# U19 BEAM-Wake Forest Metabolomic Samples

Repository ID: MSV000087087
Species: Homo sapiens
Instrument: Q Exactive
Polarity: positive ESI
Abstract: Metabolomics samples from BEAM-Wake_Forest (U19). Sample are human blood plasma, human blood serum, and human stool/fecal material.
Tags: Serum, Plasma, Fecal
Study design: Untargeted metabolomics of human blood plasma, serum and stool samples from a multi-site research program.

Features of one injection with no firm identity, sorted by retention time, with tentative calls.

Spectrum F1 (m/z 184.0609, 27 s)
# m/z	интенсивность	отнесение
166.0500	999	C8H8NO3+
113.9639	562
148.0396	263	C8H6NO2+
184.0609	236	C8H10NO4+ (precursor)
140.0710	186	C7H10NO2+
85.0649	145	C5H9O+
141.9589	127
131.9745	124
109.0650	124	C7H9O+
165.1024	115
125.0600	106	C7H9O2+
167.0533	90
72.9374	88
123.0806	87
93.0699	82	C7H9+
153.0548	79
107.0857	78
95.0856	78
Result: Likely formula C8H9NO4 ([M+H]+, ion C8H10NO4+). (p = 0.74)

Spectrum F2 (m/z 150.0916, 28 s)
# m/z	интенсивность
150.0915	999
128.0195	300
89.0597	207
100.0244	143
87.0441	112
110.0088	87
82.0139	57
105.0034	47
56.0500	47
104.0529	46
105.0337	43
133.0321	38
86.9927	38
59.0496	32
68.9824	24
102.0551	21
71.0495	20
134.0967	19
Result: Ion formula probably C9H12NO+. May be an in-source fragment.

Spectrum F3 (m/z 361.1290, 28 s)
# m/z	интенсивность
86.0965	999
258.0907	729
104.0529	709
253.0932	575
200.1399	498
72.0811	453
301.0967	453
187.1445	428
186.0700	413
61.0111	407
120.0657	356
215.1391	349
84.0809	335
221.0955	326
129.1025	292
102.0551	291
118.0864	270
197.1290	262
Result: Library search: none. Formula: undetermined. Small ions: 129.1025 C6H13N2O+, 120.0657 C4H10NO3+, 118.0864 C5H12NO2+, 102.0551 C4H8NO2+, 86.0965 C5H12N+, 84.0809 C5H10N+, 72.0811 C4H10N+.

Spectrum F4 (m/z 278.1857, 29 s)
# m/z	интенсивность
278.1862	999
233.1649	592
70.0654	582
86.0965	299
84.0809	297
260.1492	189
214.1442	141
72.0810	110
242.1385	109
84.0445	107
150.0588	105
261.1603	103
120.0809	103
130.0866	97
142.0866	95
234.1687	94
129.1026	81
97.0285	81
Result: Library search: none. Tentative formulas, best first: C15H24N3O2+ (score 0.68, explains 77%). If C15H24N3O2+: fragments: 261.1603 C15H21N2O2+, 233.1649 C14H21N2O+, 142.0866 C7H12NO2+, 130.0866 C6H12NO2+, 129.1026 C6H13N2O+, 120.0809 C8H10N+, 97.0285 C5H5O2+, 86.0965 C5H12N+, 84.0809 C5H10N+, 84.0445 C4H6NO+, 72.0810 C4H10N+, 70.0654 C4H8N+. Losses from the precursor: NH3 to 261.1603, CH3NO to 233.1649.

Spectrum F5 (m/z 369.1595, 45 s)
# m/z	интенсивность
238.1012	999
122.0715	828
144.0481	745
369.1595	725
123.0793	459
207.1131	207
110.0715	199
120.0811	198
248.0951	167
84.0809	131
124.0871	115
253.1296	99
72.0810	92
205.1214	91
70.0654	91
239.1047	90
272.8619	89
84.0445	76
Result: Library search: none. Tentative formulas, best first: C16H25N4O4S+ (score 0.33, explains 90%). Small ions: 124.0871 C6H10N3+, 122.0715 C6H8N3+, 120.0811 C8H10N+, 110.0715 C5H8N3+, 84.0809 C5H10N+, 84.0445 C4H6NO+, 72.0810 C4H10N+, 70.0654 C4H8N+.

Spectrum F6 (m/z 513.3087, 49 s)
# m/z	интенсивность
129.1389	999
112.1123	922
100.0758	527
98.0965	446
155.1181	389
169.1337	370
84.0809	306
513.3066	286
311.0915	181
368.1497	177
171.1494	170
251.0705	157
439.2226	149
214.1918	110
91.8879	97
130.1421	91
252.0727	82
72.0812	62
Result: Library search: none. Formula: undetermined. Small ions: 171.1494 C9H19N2O+, 169.1337 C9H17N2O+, 155.1181 C8H15N2O+, 129.1389 C7H17N2+, 112.1123 C7H14N+, 100.0758 C5H10NO+, 98.0965 C6H12N+, 84.0809 C5H10N+, 72.0812 C4H10N+.

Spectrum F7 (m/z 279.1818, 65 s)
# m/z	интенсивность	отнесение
122.0715	999	C6H8N3+
279.1818	587	C14H23N4O2+ (precursor)
120.0810	259	C8H10N+
166.0865	215	C9H12NO2+
175.0869	86	C10H11N2O+
200.0713	82
123.0748	80
84.0809	76	C5H10N+
123.0795	64
235.1080	62
88.0394	61	C3H6NO2+
246.0757	59
158.1175	54	C8H16NO2+
81.0448	54	C4H5N2+
221.0923	48
124.0873	43	C6H10N3+
153.0549	41
59.0608	38
Result: Ion formula probably C14H23N4O2+. (p = 0.58)

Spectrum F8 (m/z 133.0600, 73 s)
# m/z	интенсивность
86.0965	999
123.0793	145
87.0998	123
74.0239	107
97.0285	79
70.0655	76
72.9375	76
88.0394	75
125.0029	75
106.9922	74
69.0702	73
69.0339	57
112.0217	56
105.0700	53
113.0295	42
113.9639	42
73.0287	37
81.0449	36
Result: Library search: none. Formula: undetermined. Small ions: 88.0394 C3H6NO2+, 74.0239 C2H4NO2+, 70.0655 C4H8N+.

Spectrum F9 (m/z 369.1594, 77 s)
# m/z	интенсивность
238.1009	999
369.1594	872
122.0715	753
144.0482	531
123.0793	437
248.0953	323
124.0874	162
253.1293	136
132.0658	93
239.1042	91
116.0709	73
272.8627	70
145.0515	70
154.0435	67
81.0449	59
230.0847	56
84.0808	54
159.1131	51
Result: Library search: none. Tentative formulas, best first: C16H25N4O4S+ (score 0.27, explains 90%). Small ions: 159.1131 C7H15N2O2+, 132.0658 C5H10NO3+, 124.0874 C6H10N3+, 122.0715 C6H8N3+, 116.0709 C5H10NO2+, 84.0808 C5H10N+, 81.0449 C4H5N2+.

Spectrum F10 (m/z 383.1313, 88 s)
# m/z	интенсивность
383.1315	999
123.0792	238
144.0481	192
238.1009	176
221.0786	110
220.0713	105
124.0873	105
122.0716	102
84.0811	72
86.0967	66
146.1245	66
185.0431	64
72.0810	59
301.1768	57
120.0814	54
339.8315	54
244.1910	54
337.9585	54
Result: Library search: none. Formula: undetermined. Losses from the precursor: C6H10O5 to 221.0786. Small ions: 124.0873 C6H10N3+, 122.0716 C6H8N3+, 120.0814 C8H10N+, 86.0967 C5H12N+, 84.0811 C5H10N+, 72.0810 C4H10N+.

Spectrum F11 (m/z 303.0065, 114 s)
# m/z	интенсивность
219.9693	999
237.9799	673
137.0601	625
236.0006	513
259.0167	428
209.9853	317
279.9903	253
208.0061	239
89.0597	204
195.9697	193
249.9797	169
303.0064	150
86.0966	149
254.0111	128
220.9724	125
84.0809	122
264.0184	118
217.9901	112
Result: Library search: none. Formula: undetermined. Losses from the precursor: CO2 to 259.0167. Small ions: 89.0597 C4H9O2+, 86.0966 C5H12N+, 84.0809 C5H10N+.

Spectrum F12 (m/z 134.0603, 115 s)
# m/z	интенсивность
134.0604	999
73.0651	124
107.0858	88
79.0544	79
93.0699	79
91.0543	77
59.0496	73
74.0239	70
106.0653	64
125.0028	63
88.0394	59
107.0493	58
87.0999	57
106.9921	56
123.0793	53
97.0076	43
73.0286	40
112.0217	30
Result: Ion formula C8H8NO+; adduct and structure open. A better scan would help confirm this.

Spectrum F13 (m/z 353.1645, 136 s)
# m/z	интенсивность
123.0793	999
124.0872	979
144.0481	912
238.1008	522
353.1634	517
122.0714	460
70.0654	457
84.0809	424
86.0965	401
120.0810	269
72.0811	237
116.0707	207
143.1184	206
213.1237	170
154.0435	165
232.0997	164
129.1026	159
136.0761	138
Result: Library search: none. Tentative formulas, best first: C16H25N4O3S+ (score 0.41, explains 97%). Small ions: 143.1184 C7H15N2O+, 136.0761 C8H10NO+, 129.1026 C6H13N2O+, 124.0872 C6H10N3+, 122.0714 C6H8N3+, 120.0810 C8H10N+, 116.0707 C5H10NO2+, 86.0965 C5H12N+, 84.0809 C5H10N+, 72.0811 C4H10N+, 70.0654 C4H8N+.

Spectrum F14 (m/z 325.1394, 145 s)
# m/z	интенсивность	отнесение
191.0819	999	C10H11N2O2+
307.1289	368	C15H19N2O5+
89.0598	317	C4H9O2+
307.1513	280
124.0760	216	C7H10NO+
81.0337	182	C5H5O+
99.0441	169	C5H7O2+
125.0794	155
325.1403	155	C15H21N2O6+ (precursor)
70.0655	154	C4H8N+
71.0495	149	C4H7O+
84.0810	149	C5H10N+
120.0810	135	C8H10N+
115.0393	131	C5H7O3+
192.0854	127
86.0965	123	C5H12N+
69.0339	122	C4H5O+
203.0917	106	C9H15O5+
Result: Tentatively Quinoxalinedione + 2Methyl +, Cc1cc2[nH]c(=O)c(=O)n(CC(O)C(O)C(O)CO)c2cc1C (C15H20N2O6, [M+H]+). (p = 0.55).
Candidates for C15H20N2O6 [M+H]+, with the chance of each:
- Quinoxalinedione + 2Methyl +, Cc1cc2[nH]c(=O)c(=O)n(CC(O)C(O)C(O)CO)c2cc1C: 55%
- Cc1cc2[nH]c(=O)c(=O)n(C(O)C(O)C(O)CCO)c2cc1C (in silico): 5%
- Cc1cc2[nH]c(=O)c(=O)[nH]c2c(CC(O)C(O)C(O)CO)c1C: 3%
- not listed: 37%

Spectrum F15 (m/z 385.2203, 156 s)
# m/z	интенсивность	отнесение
86.0965	999	C5H12N+
325.1871	279	C15H25N4O4+
254.1863	206	C13H24N3O2+
168.1133	198	C8H14N3O+
132.1022	158	C6H14NO2+
211.1193	142	C9H15N4O2+
254.1249	137	C10H16N5O3+
282.1812	128	C14H24N3O3+
245.1860	122	C12H25N2O3+
166.0976	119	C8H12N3O+
140.1186	84	C7H14N3+
385.2197	81	C16H29N6O5+ (precursor)
279.1816	58	C14H23N4O2+
87.0998	56
255.1704	52	C13H23N2O3+
326.1909	52
61.0401	47
69.0702	43	C5H9+
Result: Ion formula probably C16H29N6O5+. (p = 0.50)

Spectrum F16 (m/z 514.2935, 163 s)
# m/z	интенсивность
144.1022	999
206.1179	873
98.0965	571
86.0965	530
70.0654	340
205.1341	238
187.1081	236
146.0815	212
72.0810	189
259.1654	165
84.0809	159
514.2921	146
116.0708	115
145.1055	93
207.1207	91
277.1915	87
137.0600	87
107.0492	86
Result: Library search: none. Formula: undetermined. Small ions: 146.0815 C6H12NO3+, 144.1022 C7H14NO2+, 137.0600 C8H9O2+, 116.0708 C5H10NO2+, 107.0492 C7H7O+, 98.0965 C6H12N+, 86.0965 C5H12N+, 84.0809 C5H10N+, 72.0810 C4H10N+, 70.0654 C4H8N+.

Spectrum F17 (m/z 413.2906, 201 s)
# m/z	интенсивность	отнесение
125.0963	999	C8H13O+
127.1121	490	C8H15O+
209.1175	464	C12H17O3+
123.0806	462	C8H11O+
210.1129	423
107.0857	382	C8H11+
99.0440	359	C5H7O2+
109.1013	348	C8H13+
165.1277	335	C11H17O+
149.0964	327	C10H13O+
155.1069	313	C9H15O2+
135.0807	305	C9H11O+
189.1278	290	C13H17O+
109.0650	279	C7H9O+
85.0649	277	C5H9O+
145.1015	250	C11H13+
111.0807	244	C7H11O+
183.1383	240	C11H19O2+
Result: Ion formula probably C23H41O6+. (p = 0.64)

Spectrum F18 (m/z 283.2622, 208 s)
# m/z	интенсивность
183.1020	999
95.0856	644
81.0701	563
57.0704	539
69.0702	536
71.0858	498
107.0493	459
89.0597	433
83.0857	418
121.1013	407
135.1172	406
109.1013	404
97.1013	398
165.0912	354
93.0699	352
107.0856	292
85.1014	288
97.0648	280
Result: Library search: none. Formula: undetermined. Small ions: 109.1013 C8H13+, 97.1013 C7H13+, 97.0648 C6H9O+, 95.0856 C7H11+, 89.0597 C4H9O2+, 85.1014 C6H13+, 83.0857 C6H11+, 81.0701 C6H9+, 71.0858 C5H11+, 69.0702 C5H9+, 57.0704 C4H9+.

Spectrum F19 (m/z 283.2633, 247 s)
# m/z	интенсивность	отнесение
107.0493	999
57.0704	357	C4H9+
95.0856	338	C7H11+
71.0859	309	C5H11+
81.0701	284	C6H9+
83.0857	276	C6H11+
97.1013	275	C7H13+
121.1015	273	C9H13+
69.0702	266	C5H9+
89.0598	257
135.1172	237	C10H15+
107.0857	177	C8H11+
97.0649	173	C6H9O+
109.1013	164	C8H13+
247.2420	152	C18H31+
67.0547	149	C5H7+
85.1013	147	C6H13+
93.0700	145	C7H9+
Result: Likely formula C18H34O2 ([M+H]+, ion C18H35O2+). (p = 0.80)

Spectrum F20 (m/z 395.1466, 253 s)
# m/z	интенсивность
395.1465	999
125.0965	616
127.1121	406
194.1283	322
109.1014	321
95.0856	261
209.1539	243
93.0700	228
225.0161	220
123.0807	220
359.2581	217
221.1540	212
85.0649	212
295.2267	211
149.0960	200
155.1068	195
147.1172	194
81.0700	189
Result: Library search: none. Tentative formulas, best first: C21H24NaO6+ (score 0.11, explains 86%). Small ions: 155.1068 C9H15O2+, 149.0960 C10H13O+, 147.1172 C11H15+, 127.1121 C8H15O+, 125.0965 C8H13O+, 123.0807 C8H11O+, 109.1014 C8H13+, 95.0856 C7H11+, 93.0700 C7H9+, 85.0649 C5H9O+, 81.0700 C6H9+.

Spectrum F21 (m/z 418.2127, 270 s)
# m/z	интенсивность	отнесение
130.0655	999	C9H8N+
289.1547	569	C16H21N2O3+
229.1338	139	C14H17N2O+
301.1551	127	C17H21N2O3+
290.1582	127
131.0689	122
339.2513	39
95.0857	38
89.0598	38
152.0709	38
81.0700	37
109.1014	37
302.1582	34
418.2109	31	C25H28N3O3+ (precursor)
71.0858	29
133.1014	25
133.0859	23
97.1013	23
Result: Likely formula C25H27N3O3 ([M+H]+, ion C25H28N3O3+). (p = 0.87)

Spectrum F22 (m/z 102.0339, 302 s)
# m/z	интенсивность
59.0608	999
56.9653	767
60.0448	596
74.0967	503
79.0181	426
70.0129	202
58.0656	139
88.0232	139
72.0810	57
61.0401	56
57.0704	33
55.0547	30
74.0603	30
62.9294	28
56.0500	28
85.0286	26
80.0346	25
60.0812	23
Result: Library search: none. Formula: undetermined.

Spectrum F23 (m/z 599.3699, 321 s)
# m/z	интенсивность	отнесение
208.0608	999	C10H10NO4+
162.0551	485	C9H8NO2+
190.0506	208	C10H8NO3+
89.0597	151
57.0340	98	C3H5O+
209.0645	97
133.0862	95
157.1225	68	C9H17O2+
357.2790	58	C24H37O2+
288.1212	50
91.8873	50
59.0496	48	C3H7O+
97.1013	47	C7H13+
163.0590	47
95.0856	47	C7H11+
531.5768	45
536.2971	43
226.1168	42
Result: Ion formula probably C34H51N2O7+. (p = 0.64)

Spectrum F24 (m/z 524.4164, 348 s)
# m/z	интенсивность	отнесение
89.0598	999
133.0863	655
57.0704	267	C4H9+
71.0858	227	C5H11+
184.0737	202	C9H12O4+•
85.1013	192	C6H13+
69.0702	186	C5H9+
104.1070	178
97.1012	157	C7H13+
177.1124	139
111.1170	135	C8H15+
87.0441	125	C4H7O2+
125.1328	110	C9H17+
83.0856	109	C6H11+
103.0392	109	C4H7O3+
327.2009	103	C14H31O8+
149.0596	94	C9H9O2+
109.1014	55	C8H13+
Result: Likely formula C27H54O8 ([M+NH4]+, ion C27H58NO8+). (p = 0.90)

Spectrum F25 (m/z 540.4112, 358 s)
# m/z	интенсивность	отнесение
103.0391	999	C4H7O3+
57.0704	431	C4H9+
71.0859	424	C5H11+
89.0598	292	C4H9O2+
133.0863	252	C6H13O3+
85.1013	228	C6H13+
87.0442	200	C4H7O2+
103.0755	170	C5H11O2+
59.0496	127	C3H7O+
147.0654	81	C6H11O4+
131.0707	78	C6H11O3+
341.1813	69	C14H29O9+
142.0268	50
147.1020	49	C7H15O3+
69.0703	47	C5H9+
177.1126	44	C8H17O4+
235.1180	38
99.1169	38
Result: [M+NH4]+ of C27H54O9; a weak lead is CCCCCCCCCCCCCOCCOCCOCCOCCOCCOCCOCC(=O)O or something close to it. Class: Carboxylic acids and derivatives. (p = 0.67).
Candidates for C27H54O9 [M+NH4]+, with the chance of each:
- CCCCCCCCCCCCCOCCOCCOCCOCCOCCOCCOCC(=O)O: 67%
- not listed: 33%
